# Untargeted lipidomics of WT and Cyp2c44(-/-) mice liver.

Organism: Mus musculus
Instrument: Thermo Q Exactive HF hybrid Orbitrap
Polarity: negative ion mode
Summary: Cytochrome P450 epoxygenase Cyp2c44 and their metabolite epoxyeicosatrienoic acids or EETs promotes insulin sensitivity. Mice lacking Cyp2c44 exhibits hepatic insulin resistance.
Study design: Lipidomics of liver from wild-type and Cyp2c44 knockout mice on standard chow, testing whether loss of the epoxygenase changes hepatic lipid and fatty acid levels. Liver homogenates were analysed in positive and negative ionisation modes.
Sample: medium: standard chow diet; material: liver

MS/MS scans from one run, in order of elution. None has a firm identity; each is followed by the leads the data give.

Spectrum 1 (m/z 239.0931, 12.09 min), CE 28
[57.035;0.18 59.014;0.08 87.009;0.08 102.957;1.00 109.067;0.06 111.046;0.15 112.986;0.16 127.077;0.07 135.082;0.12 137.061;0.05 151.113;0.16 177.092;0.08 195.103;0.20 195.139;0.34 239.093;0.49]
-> Best ion formula, uncertain: C12H15O5-. The spectrum may be mixed.

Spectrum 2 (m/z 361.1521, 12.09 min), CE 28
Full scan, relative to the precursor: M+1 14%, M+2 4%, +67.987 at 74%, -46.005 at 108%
[57.035;0.47[C3H5O-] 59.014;0.60[C2H3O2-] 87.009;0.78[C3H3O3-] 99.045;1.00[C5H7O2-] 112.986;0.82 208.759;0.44 217.238;0.61 300.980;0.41 315.146;0.63[C15H23O7- loss of CH2O2] 325.764;0.41]
-> Best ion formula, uncertain: C16H25O9-. Another ion of the same compound would help confirm this.

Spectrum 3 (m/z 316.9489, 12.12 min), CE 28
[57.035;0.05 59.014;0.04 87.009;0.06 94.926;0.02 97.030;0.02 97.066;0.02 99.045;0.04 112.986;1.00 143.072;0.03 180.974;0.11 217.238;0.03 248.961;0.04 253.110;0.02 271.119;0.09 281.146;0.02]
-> Probably not a sample metabolite as such: salt cluster ion, C5HO6F6Na2-. The spectrum may be mixed.

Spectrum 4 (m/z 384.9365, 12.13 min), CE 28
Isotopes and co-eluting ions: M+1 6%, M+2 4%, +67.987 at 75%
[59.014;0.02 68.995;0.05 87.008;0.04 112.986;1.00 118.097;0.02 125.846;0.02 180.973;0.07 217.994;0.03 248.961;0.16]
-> Probably not a sample metabolite as such: salt cluster ion, C6O6F9Na2-.

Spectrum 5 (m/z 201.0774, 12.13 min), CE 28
[51.064;0.11 57.035;0.22[C3H5O-] 59.014;0.39[C2H3O2-] 73.029;0.14[C3H5O2-] 75.947;0.09 87.009;0.97[C3H3O3-] 97.067;0.13[C6H9O-] 99.046;0.15[C5H7O2-] 103.004;0.33[C3H3O4- loss of C6H10O] 111.082;0.13[C7H11O- loss of C2H2O4] 113.061;0.38[C6H9O2- loss of C3H4O3] 137.098;0.12 139.077;0.20[C8H11O2- loss of CH2O3] 139.113;0.84 157.088;0.36[C8H13O3- loss of CO2] 158.894;0.31 159.894;0.18 183.102;0.22 201.078;1.00[C9H13O5- precursor]]
-> Likely formula C9H14O5 ([M-H]-, ion C9H13O5-). The spectrum may be mixed.

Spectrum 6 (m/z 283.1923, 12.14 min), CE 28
[57.035;0.10[C3H5O-] 59.014;0.09[C2H3O2-] 81.035;0.06[C5H5O-] 83.050;0.22[C5H7O-] 92.066;0.06 99.046;0.12[C5H7O2-] 163.075;0.06 215.093;0.14 217.225;0.05 217.246;0.06 224.936;0.05 239.167;0.07 239.202;0.36[C15H27O2- loss of CO2] 265.181;0.12[C16H25O3- loss of H2O] 278.715;0.05 283.193;1.00[C16H27O4- precursor]]
-> Likely formula C16H28O4 ([M-H]-, ion C16H27O4-). The spectrum may be mixed.

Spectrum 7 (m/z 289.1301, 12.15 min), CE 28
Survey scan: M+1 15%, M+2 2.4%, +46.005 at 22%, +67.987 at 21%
[57.035;0.30[C3H5O-] 59.014;0.43[C2H3O2-] 73.029;0.17[C3H5O2-] 83.970;0.13 87.009;0.46[C3H3O3-] 97.030;0.16[C5H5O2-] 97.066;0.34[C6H9O-] 99.045;0.23[C5H7O2-] 104.039;0.11 112.986;0.21 113.061;0.19[C6H9O2-] 139.075;0.12 159.068;0.13 215.219;0.24 215.241;0.24 289.131;1.00[C13H21O7- precursor]]
-> Best ion formula, uncertain: C13H21O7-.

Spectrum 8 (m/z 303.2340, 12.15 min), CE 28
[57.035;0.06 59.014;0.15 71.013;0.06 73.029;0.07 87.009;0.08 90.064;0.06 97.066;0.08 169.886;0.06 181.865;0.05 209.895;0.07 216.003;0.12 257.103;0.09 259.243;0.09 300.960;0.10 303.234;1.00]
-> Composition C20H31O2-; not identified further. A better scan would help confirm this. The spectrum may be mixed.
